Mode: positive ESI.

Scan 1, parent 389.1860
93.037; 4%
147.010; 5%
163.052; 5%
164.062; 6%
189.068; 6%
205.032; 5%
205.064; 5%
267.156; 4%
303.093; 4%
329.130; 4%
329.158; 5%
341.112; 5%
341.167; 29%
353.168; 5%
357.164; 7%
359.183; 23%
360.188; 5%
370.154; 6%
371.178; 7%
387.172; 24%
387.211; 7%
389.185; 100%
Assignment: Best ion formula, uncertain: C24H25N2O3+. A better scan would help confirm this. RT 53 s.

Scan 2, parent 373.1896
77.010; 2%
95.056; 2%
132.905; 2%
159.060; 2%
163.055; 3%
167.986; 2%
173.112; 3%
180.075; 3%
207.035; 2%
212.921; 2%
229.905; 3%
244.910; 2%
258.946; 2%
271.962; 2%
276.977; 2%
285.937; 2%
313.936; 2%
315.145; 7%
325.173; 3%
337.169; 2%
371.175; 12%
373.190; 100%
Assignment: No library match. Formula: undetermined. Neutral losses: 2 H2O to 337.169. By mass alone: 163.055 C13H7+. RT 104 s.

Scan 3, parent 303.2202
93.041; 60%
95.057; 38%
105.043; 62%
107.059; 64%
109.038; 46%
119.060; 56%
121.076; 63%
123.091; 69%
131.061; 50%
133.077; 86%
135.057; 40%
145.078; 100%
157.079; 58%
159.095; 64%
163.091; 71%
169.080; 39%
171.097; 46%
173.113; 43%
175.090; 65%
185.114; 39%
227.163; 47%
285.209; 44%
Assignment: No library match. Formula: undetermined. Neutral losses: H2O to 285.209. RT 43 s.

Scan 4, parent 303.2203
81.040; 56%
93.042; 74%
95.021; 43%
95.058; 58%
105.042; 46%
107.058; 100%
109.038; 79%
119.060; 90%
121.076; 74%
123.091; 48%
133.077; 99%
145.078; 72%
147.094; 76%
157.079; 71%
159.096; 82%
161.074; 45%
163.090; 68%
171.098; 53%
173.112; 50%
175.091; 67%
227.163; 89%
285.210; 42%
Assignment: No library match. Formula: undetermined. Neutral losses: H2O to 285.210. RT 112 s.

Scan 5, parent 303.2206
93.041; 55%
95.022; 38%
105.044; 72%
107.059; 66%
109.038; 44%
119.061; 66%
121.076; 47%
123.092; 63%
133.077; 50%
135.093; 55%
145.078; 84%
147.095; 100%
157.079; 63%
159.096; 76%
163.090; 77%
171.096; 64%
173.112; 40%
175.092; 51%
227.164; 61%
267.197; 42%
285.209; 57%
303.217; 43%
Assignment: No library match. Formula: undetermined. Neutral losses: H2O to 285.209. RT 45 s.

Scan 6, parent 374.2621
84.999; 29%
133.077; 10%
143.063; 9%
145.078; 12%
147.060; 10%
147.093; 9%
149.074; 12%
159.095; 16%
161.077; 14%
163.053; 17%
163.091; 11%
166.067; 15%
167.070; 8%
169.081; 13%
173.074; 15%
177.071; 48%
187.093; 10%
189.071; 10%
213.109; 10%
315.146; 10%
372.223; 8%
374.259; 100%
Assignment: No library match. Formula: undetermined. By mass alone: 167.070 C9H11O3+. RT 125 s.

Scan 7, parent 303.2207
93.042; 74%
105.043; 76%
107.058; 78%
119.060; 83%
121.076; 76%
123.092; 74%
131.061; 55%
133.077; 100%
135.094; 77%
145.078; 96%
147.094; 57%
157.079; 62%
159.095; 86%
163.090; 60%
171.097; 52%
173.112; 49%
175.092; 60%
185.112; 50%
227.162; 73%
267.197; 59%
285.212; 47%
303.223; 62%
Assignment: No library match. Formula: undetermined. RT 82 s.

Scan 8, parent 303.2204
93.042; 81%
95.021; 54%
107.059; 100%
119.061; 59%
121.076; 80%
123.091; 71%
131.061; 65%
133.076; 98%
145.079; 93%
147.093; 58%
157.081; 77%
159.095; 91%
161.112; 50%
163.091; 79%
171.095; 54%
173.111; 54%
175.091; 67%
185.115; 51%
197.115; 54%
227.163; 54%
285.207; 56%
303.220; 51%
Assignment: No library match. Formula: undetermined. By mass alone: 131.061 C8H7N2+. RT 77 s.

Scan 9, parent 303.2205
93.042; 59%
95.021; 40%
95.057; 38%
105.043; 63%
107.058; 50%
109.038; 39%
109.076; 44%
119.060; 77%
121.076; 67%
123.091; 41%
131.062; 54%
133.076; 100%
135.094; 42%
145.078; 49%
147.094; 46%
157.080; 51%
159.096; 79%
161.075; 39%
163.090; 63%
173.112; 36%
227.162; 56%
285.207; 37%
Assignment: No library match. Formula: undetermined. RT 115 s.

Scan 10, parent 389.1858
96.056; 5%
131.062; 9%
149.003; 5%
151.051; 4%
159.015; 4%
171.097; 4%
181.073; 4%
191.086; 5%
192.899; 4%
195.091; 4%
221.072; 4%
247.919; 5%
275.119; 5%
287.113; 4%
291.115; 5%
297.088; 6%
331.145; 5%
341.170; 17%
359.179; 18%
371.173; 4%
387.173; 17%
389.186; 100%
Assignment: Best ion formula, uncertain: C24H25N2O3+. A better scan would help confirm this. RT 49 s.

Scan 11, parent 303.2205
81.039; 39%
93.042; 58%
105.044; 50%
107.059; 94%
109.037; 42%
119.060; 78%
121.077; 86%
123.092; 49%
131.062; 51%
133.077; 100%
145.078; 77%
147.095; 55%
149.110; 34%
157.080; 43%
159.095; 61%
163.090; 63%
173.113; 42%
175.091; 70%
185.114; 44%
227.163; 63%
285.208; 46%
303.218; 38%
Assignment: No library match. Formula: undetermined. RT 118 s.

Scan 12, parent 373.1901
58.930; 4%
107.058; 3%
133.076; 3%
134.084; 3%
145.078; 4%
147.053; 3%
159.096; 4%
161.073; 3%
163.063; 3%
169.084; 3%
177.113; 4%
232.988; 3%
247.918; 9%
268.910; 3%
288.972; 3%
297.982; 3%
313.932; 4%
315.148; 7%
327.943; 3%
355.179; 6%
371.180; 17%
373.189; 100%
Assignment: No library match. Formula: undetermined. Neutral losses: H2O to 355.179. By mass alone: 133.076 C8H9N2+. RT 105 s.

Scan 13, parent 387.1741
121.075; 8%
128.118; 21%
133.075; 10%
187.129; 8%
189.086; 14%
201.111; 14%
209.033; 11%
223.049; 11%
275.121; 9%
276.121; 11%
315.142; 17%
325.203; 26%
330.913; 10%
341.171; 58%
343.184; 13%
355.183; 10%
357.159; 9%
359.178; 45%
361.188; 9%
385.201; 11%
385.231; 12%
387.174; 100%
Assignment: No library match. Formula: undetermined. Neutral losses: CO to 359.178, CO2 to 343.184. By mass alone: 128.118 C6H14N3+. RT 69 s.

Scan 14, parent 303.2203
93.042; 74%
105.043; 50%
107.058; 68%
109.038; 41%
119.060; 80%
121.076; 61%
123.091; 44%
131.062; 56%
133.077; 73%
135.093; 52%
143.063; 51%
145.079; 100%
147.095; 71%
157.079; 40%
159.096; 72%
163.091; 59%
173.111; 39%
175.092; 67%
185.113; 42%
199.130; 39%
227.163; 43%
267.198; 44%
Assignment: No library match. Formula: undetermined. Neutral losses: 2 H2O to 267.198. RT 38 s.

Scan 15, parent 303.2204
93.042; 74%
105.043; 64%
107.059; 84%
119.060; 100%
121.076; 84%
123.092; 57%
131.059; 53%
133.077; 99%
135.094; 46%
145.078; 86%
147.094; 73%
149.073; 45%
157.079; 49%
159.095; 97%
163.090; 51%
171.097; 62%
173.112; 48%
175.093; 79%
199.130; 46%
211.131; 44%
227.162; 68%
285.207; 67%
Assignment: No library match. Formula: undetermined. RT 42 s.

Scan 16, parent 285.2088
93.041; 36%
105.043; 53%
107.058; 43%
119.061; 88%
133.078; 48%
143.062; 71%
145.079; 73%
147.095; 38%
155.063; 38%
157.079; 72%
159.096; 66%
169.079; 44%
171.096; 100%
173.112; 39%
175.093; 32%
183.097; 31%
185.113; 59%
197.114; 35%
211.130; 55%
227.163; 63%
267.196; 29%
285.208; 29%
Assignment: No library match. Formula: undetermined. By mass alone: 119.061 C7H7N2+. RT 42 s.

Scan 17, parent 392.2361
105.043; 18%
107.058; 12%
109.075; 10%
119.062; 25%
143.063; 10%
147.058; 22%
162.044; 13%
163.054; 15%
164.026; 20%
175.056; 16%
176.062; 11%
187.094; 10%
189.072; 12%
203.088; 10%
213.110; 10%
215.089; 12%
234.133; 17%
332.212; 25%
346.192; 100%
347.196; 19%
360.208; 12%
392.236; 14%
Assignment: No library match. Formula: undetermined. Neutral losses: CH4O to 360.208. RT 35 s.

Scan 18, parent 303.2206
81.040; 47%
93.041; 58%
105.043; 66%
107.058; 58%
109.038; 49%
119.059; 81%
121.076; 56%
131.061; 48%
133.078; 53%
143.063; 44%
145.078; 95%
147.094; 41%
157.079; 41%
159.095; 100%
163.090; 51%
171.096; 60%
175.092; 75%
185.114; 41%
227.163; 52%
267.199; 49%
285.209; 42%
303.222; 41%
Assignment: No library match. Formula: undetermined. Neutral losses: H2O to 285.209, 2 H2O to 267.199. RT 76 s.

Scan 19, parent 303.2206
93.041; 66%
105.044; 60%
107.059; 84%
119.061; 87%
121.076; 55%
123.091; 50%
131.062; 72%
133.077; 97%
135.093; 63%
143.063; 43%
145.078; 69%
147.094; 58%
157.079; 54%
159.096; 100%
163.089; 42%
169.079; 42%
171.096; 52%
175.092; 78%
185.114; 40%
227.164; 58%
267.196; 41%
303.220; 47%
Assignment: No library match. Formula: undetermined. RT 113 s.

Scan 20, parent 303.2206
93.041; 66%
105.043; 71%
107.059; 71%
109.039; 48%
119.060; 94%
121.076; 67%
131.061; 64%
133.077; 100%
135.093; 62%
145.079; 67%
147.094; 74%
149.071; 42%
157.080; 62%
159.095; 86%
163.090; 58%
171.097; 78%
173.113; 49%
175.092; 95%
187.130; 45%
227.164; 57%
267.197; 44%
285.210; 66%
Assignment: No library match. Formula: undetermined. Neutral losses: H2O to 285.210. RT 81 s.

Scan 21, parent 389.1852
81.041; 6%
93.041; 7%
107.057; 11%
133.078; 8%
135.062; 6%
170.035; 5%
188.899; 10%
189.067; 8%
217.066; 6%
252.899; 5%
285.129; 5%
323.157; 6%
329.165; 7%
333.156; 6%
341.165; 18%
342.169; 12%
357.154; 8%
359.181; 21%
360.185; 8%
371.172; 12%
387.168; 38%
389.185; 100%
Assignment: Best ion formula, uncertain: C24H25N2O3+. A better scan would help confirm this. RT 51 s.

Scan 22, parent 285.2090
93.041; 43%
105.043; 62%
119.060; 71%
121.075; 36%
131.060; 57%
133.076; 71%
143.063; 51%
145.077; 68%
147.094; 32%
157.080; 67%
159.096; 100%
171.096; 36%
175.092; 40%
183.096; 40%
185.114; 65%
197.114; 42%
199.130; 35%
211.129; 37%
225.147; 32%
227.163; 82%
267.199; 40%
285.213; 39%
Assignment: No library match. Formula: undetermined. Neutral losses: H2O to 267.199. By mass alone: 133.076 C8H9N2+, 131.060 C8H7N2+. RT 115 s.

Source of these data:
Source: Sarcophyton glaucum
MS platform: maXis
Extract: dichloromethane-methanol (1:1)
Method: C18 reverse phase, ESI positive, maXis
Material: soft coral crude extract
Latitude and longitude as deposited: 7.08 N, 134.26 E
Strain: S. glaucum clade D
Setting: Turtle Cove
Study: Sarcophyton coral samples from Palau
Accession: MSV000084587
